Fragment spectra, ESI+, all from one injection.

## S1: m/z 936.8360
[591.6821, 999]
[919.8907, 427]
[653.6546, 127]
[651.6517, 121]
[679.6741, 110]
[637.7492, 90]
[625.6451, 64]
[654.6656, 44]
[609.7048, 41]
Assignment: Best ion formula, uncertain: C61H110NO5+. This scan alone may not settle the call. Eluted at 72.1 min.

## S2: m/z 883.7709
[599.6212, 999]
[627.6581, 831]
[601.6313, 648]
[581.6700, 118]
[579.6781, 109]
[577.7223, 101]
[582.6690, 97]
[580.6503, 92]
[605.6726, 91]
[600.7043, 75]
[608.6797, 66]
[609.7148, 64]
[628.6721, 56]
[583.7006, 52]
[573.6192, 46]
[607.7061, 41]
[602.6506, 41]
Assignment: Composition C55H104NaO6+; not identified further. This scan alone may not settle the call. Eluted at 72.1 min.

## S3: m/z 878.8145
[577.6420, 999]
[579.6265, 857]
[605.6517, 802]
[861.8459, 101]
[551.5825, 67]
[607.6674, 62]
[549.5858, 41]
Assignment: Best ion formula, uncertain: C55H108NO6+. This scan alone may not settle the call. Eluted at 72.1 min.

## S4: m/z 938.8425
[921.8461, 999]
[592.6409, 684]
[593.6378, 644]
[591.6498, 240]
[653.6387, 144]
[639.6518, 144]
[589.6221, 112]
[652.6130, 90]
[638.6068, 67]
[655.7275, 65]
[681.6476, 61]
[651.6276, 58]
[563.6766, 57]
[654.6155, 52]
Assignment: Best ion formula, uncertain: C61H110NO5+. The selected precursor is its M+2 isotope peak. Eluted at 72.1 min.

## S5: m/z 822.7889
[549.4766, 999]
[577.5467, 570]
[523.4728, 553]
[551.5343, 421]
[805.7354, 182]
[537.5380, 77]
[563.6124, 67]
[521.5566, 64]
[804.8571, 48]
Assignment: Best ion formula, uncertain: C52H104NO5+. Eluted at 72.2 min.

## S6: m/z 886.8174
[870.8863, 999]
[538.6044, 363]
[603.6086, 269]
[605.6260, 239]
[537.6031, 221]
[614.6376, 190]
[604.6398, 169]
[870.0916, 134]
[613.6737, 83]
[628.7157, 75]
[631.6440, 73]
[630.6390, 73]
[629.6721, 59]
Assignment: Best ion formula, uncertain: C57H108NO5+. This scan alone may not settle the call. Eluted at 72.2 min.

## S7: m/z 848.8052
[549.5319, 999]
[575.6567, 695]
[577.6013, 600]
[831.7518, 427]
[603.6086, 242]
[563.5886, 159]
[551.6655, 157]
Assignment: Best ion formula, uncertain: C54H106NO5+. Eluted at 72.2 min.

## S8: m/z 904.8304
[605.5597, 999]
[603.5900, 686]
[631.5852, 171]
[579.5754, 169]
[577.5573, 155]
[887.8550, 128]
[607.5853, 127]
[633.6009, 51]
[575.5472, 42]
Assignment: Best ion formula, uncertain: C57H110NO6+. This scan alone may not settle the call. Eluted at 72.2 min.

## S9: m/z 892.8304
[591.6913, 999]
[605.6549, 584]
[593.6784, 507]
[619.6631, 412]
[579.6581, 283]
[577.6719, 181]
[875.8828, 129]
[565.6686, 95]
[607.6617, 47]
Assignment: Best ion formula, uncertain: C56H110NO6+. This scan alone may not settle the call. Eluted at 72.2 min.

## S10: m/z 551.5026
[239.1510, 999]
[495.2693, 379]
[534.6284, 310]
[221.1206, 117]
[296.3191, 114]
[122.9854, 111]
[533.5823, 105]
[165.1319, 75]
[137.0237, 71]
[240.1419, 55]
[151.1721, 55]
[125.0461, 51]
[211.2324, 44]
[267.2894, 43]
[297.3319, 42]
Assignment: Composition C35H67O4+; not identified further. This scan alone may not settle the call. Eluted at 72.2 min.

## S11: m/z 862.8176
[589.6260, 999] (C41H81O+)
[563.6091, 719]
[845.8772, 624]
[577.6276, 242] (C40H81O+)
[605.6233, 240] (C41H81O2+)
[604.6375, 145] (C41H82NO+)
[844.9897, 96]
[603.7898, 74]
[578.6746, 45]
Assignment: Best ion formula, uncertain: C55H108NO5+. Eluted at 72.3 min.

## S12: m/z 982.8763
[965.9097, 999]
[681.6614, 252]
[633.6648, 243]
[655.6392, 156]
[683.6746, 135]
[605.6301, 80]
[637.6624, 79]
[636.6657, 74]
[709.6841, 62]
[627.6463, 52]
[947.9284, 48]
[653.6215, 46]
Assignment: Best ion formula, uncertain: C63H116NO6+. Much of the strong signal is not assigned to this ion. Eluted at 72.3 min.

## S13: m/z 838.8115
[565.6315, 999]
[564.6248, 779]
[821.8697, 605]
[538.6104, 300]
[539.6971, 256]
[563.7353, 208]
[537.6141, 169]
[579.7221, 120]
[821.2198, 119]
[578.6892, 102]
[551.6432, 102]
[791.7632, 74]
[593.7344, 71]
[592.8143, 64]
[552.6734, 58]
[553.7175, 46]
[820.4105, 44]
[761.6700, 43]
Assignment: Best ion formula, uncertain: C53H106NO5+. The selected precursor is its M+2 isotope peak. Eluted at 72.4 min.

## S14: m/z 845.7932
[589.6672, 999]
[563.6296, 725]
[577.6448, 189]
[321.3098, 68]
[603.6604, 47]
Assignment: Best ion formula, uncertain: C55H105O5+. This scan alone may not settle the call. Eluted at 72.4 min.

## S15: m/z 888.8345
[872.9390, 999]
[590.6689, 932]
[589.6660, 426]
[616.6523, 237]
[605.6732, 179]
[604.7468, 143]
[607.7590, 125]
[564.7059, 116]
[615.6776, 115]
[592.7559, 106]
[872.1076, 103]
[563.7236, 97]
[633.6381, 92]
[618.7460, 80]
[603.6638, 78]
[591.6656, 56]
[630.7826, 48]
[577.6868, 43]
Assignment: Best ion formula, uncertain: C57H110NO5+. This scan alone may not settle the call. Eluted at 72.5 min.

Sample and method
Species: Homo sapiens
Acquired on: LTQ Orbitrap Velos
Study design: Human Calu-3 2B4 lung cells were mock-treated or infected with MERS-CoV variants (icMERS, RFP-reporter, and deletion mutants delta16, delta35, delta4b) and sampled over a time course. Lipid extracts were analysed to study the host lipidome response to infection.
Time: 12 hours
Treatment: MERS-CoV delta35 mutant infection
Method: lipidomics, positive mode
Material: Calu-3 2B4 cells
Data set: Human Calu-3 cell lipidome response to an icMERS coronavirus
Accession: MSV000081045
